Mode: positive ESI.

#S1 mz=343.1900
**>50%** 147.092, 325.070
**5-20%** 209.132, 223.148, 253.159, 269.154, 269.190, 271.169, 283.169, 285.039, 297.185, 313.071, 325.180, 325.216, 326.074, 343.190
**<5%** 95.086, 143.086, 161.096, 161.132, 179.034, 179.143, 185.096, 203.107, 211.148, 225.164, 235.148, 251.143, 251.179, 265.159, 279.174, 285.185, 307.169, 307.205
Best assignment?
Best ion formula, uncertain: C21H27O4+. A better scan would help confirm this. Some main peaks are unassigned, so the spectrum may be mixed. Retention time: 33.5 min.

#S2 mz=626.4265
**>50%** 147.117 [C11H15+], 165.127 [C11H17O+], 191.143 [C13H19O+], 393.315
**20-50%** 131.086 [C10H11+], 149.133 [C11H17+], 173.132 [C13H17+], 375.304, 411.326
**5-20%** 85.029 [C4H5O2+], 121.101 [C9H13+], 133.101 [C10H13+], 145.050 [C6H9O4+], 145.101 [C11H13+], 151.112 [C10H15O+], 161.132 [C12H17+], 163.060 [C6H11O5+], 163.148 [C12H19+], 175.148 [C13H19+], 179.143 [C12H19O+], 187.148 [C14H19+], 193.159 [C13H21O+], 203.179 [C15H23+], 209.154 [C13H21O2+], 215.179 [C16H23+], 219.174 [C15H23O+], 227.179 [C17H23+], 233.190 [C16H25O+], 243.174 [C17H23O+], 245.190 [C17H25O+], 259.206 [C18H27O+], 269.190 [C19H25O+], 283.154 [C15H23O5+], 285.039, 287.200 [C19H27O2+], 355.081
Which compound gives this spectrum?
Ion C34H60NO9+, likely [M+NH4]+ of C34H56O9; structure open. (p = 0.78). Retention time: 33.6 min.

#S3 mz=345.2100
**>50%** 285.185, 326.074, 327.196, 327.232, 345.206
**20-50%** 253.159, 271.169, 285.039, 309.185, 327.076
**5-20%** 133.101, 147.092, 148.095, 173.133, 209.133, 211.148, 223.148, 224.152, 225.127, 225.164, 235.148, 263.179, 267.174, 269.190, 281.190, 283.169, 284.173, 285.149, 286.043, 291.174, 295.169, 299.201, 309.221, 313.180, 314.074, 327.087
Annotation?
By mass alone: 173.133 C13H17+, 147.092 C9H11N2+, 133.101 C10H13+. Retention time: 33.6 min.

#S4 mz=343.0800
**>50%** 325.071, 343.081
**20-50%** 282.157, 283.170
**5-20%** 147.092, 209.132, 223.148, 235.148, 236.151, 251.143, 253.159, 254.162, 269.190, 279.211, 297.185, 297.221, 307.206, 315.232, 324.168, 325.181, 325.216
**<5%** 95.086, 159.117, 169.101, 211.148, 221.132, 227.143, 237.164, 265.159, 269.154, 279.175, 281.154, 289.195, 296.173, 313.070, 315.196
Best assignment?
Mass differences fit H2O to 325.071. By mass alone: 147.092 C9H11N2+. Retention time: 33.9 min.

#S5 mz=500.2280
**>50%** 396.144 [C22H22NO6+], 414.155 [C22H24NO7+ (loss of C5H10O)]
**20-50%** 222.076 [C11H12NO4+]
**5-20%** 199.133 [C11H19O3+], 200.136, 220.061 [C11H10NO4+], 415.158, 432.166 [C22H26NO8+ (loss of C5H8)]
**<5%** 69.071, 371.113, 397.147
Annotation?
Ion C27H34NO8+, likely [M+H]+ of C27H33NO8; structure open. (p = 0.72). Retention time: 33.5 min.

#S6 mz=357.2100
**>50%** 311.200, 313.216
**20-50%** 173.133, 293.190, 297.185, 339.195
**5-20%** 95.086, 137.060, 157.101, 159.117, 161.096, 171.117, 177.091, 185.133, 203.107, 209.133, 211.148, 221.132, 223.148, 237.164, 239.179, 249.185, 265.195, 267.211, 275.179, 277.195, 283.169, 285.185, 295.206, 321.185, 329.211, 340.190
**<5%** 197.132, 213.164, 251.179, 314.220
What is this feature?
By mass alone: 173.133 C13H17+, 171.117 C13H15+, 159.117 C12H15+, 157.101 C12H13+, 95.086 C7H11+. Retention time: 34.0 min.

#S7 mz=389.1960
**>50%** 223.148 [C17H19+], 271.060, 283.169 [C19H23O2+], 285.039, 353.102
**20-50%** 209.132 [C16H17+], 251.143 [C18H19O+], 251.179 [C19H23+], 269.154 [C18H21O2+], 297.185 [C20H25O2+ (loss of C2H4O4)], 311.200 [C21H27O2+ (loss of CH2O4)], 325.180 [C21H25O3+ (loss of CH2O2 + H2O)], 352.118, 371.112, 371.185 [C22H27O5+ (loss of H2O)]
**5-20%** 231.113, 233.132, 265.159 [C19H21O+], 269.190 [C19H25O+], 272.063, 279.174 [C20H23O+], 285.185 [C19H25O2+], 293.154 [C20H21O2+ (loss of C2H8O4)], 293.190 [C21H25O+ (loss of CH4O5)], 297.039, 297.149 [C19H21O3+ (loss of C3H8O3)], 311.055, 311.164 [C20H23O3+ (loss of C2H6O3)], 325.107, 325.216, 327.195 [C21H27O3+ (loss of CH2O3)], 343.190 [C21H27O4+ (loss of CH2O2)], 353.122, 353.211, 354.105, 370.128
What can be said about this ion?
Ion C22H29O6+, likely [M+H]+ of C22H28O6; structure open. Class: Prenol lipids. (p = 0.85). Retention time: 33.7 min.
Possible structures for C22H28O6 [M+H]+ (probability): C=C1CC23CC1CCC2C12CCC(OC1=O)C(C)(C(=O)OC)C2C3C(=O)OC: 0.10 | something else: 0.90

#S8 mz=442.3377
**>50%** 59.050 [C3H7O+], 117.091 [C6H13O2+]
**20-50%** 175.133 [C9H19O3+]
**5-20%** 115.076 [C6H11O2+], 199.112 [C14H15O+], 233.175 [C12H25O4+], 283.133, 357.097, 374.100, 375.107, 401.967, 407.185, 425.195, 425.311 [C21H45O8+ (loss of NH3)]
**<5%** 57.034 [C3H5O+], 95.086, 99.081, 101.097, 111.081, 113.096, 137.060, 147.117, 175.112 [C12H15O+], 203.143, 211.112, 221.044, 222.076, 251.186 [C12H27O5+], 330.112, 342.113, 346.104, 356.113, 379.190, 383.185, 401.229, 423.290
Which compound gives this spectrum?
[M+NH4]+ of C21H44O8, probably PPG (7), CC(O)COC(C)COC(C)COC(C)COC(C)COC(C)COC(C)CO. Class: Organooxygen compounds. (p = 0.81). Retention time: 33.6 min.
Possible structures for C21H44O8 [M+NH4]+ (probability): PPG (7), CC(O)COC(C)COC(C)COC(C)COC(C)COC(C)COC(C)CO: 0.81 | CC(O)COCC(C)OCC(C)OCC(C)OCC(C)OCC(C)OCC(C)O: 0.03 | something else: 0.16

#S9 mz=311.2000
**>50%** 311.200 [C21H27O2+ precursor]
**20-50%** 120.045, 121.065 [C8H9O+]
**5-20%** 164.107, 171.117 [C13H15+], 209.133 [C16H17+], 223.148 [C17H19+ (loss of C4H8O2)], 237.164 [C18H21+ (loss of C3H6O2)], 251.179 [C19H23+ (loss of C2H4O2)], 283.144, 293.190 [C21H25O+ (loss of H2O)]
**<5%** 143.107 [C8H15O2+], 146.024, 155.086 [C12H11+], 157.101 [C12H13+], 159.117 [C12H15+], 161.060 [C10H9O2+], 173.133 [C13H17+], 181.101 [C14H13+], 183.117 [C14H15+], 197.132 [C15H17+], 211.148 [C16H19+], 221.133 [C17H17+ (loss of C4H10O2)], 235.148 [C18H19+ (loss of C3H8O2)], 239.143 [C17H19O+ (loss of C4H8O)], 251.143 [C18H19O+ (loss of C3H8O)], 252.102, 253.159 [C18H21O+ (loss of C3H6O)], 265.159 [C19H21O+ (loss of C2H6O)], 265.195 [C20H25+ (loss of CH2O2)], 269.153 [C18H21O2+ (loss of C3H6)], 275.179 [C21H23+ (loss of 2 H2O)], 279.174 [C20H23O+ (loss of CH4O)], 280.097, 283.206 [C20H27O+ (loss of CO)], 293.154
What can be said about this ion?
Best ion formula, uncertain: C21H27O2+. This ion alone may not settle the call. (p = 0.89). Retention time: 33.7 min.

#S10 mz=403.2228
**>50%** 211.148 [C16H19+], 271.169 [C18H23O2+], 273.185 [C18H25O2+]
**20-50%** 225.164 [C17H21+], 253.159 [C18H21O+], 297.185 [C20H25O2+], 342.206 [C21H28NO3+ (loss of CH3NO2)], 357.217 [C21H29N2O3+ (loss of CH2O2)]
**5-20%** 73.065 [C4H9O+], 209.132 [C16H17+], 213.164 [C16H21+], 237.164 [C18H21+], 255.174 [C18H23O+], 265.159 [C19H21O+], 279.174 [C20H23O+], 283.169 [C19H23O2+], 296.200 [C20H26NO+], 299.164 [C19H23O3+], 299.200 [C20H27O2+], 307.169 [C21H23O2+ (loss of CH8N2O3)], 312.087, 325.180 [C21H25O3+ (loss of CH6N2O2)], 338.074, 384.144
**<5%** 257.153 [C17H21O2+], 272.172, 274.188, 281.190, 313.090, 314.211, 317.175 [C19H25O4+ (loss of C3H6N2O)], 339.194, 340.190, 343.190, 352.118, 385.198
Identity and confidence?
Best ion formula, uncertain: C22H31N2O5+. (p = 0.65). Retention time: 33.6 min.

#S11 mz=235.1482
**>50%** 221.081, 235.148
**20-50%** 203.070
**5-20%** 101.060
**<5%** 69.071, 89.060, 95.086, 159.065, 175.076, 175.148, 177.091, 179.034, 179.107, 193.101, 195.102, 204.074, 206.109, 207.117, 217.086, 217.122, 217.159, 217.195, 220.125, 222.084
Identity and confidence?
Ion formula C18H19+; adduct and structure open. This ion alone may not settle the call. Retention time: 34.1 min.

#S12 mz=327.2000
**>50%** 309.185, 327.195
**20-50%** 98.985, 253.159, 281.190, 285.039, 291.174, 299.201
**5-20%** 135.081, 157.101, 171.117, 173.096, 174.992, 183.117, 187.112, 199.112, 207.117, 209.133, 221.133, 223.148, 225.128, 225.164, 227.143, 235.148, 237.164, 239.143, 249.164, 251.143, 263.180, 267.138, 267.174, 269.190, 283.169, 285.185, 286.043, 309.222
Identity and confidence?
Not annotated. Retention time: 33.7 min.

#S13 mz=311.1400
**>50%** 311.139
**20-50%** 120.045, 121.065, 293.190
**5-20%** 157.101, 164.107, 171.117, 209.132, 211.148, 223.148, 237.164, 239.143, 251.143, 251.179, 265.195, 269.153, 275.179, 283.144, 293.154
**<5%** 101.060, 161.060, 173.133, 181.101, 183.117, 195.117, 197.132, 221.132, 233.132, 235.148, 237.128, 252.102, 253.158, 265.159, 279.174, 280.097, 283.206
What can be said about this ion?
By mass alone: 173.133 C13H17+, 171.117 C13H15+, 157.101 C12H13+, 101.060 C5H9O2+. Retention time: 33.5 min.

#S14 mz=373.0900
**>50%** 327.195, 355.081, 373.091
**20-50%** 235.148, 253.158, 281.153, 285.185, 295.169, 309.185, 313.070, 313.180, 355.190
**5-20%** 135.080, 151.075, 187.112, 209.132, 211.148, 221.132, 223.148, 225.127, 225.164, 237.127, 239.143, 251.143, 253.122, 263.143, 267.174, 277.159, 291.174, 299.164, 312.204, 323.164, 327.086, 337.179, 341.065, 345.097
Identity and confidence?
Best ion formula, uncertain: C19H17O8+. This ion alone may not settle the call. Some main peaks are unassigned, so the spectrum may be mixed. Retention time: 34.1 min.

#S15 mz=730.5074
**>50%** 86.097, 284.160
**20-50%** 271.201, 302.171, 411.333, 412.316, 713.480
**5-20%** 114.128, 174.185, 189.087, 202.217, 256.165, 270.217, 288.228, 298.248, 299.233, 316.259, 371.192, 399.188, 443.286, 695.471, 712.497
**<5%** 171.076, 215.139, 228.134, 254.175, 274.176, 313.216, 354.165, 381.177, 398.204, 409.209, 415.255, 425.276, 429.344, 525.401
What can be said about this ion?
Mass differences fit NH3 to 713.480. By mass alone: 174.185 C10H24NO+, 114.128 C7H16N+, 86.097 C5H12N+. Retention time: 33.5 min.

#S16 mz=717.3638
**>50%** 281.153 [C19H21O2+]
**20-50%** 253.159 [C18H21O+], 299.164 [C19H23O3+], 313.180 [C20H25O3+], 331.190 [C20H27O4+], 341.175 [C21H25O4+]
**5-20%** 195.117 [C15H15+], 223.148 [C17H19+], 235.148 [C18H19+], 239.107 [C16H15O2+], 239.143 [C17H19O+], 251.143 [C18H19O+], 271.169 [C18H23O2+], 282.157, 295.169 [C20H23O2+], 323.164 [C21H23O3+], 359.185 [C21H27O5+]
**<5%** 181.101, 225.164, 241.122 [C16H17O2+], 254.162, 263.143, 265.122, 269.154 [C18H21O2+], 277.158, 283.133, 285.185, 297.148, 297.185, 325.179, 341.066
What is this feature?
Best ion formula, uncertain: C42H53O10+. (p = 0.79). Retention time: 34.2 min.

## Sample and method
Source: Aspergillus nidulans
MS platform: Q Exactive
Preparation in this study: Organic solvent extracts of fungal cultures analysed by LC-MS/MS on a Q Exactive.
Extract: organic solvent extract
Strain: FGSC A4
Genotype: wild type
Dataset: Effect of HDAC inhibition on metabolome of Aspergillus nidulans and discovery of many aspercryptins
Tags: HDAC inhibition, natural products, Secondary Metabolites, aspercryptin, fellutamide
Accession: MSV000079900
